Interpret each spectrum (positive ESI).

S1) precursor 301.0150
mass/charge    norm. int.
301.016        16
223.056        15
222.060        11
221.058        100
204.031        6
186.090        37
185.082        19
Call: Neutral losses: SO3 to 221.058. Ranked ion formulas (unconfirmed): C10H10ClN4O3S+ 0.10. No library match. tR 0.7 min.

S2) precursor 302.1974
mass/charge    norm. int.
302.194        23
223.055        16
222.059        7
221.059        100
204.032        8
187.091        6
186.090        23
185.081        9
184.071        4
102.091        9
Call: Ion formula probably C15H28NO5+. A better scan would help confirm this. Some main peaks are unassigned, so the spectrum may be mixed. tR 0.7 min.

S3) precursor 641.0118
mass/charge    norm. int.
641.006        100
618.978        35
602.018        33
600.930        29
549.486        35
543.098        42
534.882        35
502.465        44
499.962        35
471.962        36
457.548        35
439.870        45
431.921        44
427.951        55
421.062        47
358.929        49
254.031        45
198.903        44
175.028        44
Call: Likely inorganic or metal-containing ion. Confidence 0.65. tR 0.8 min.

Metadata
Run details: blank or medium control
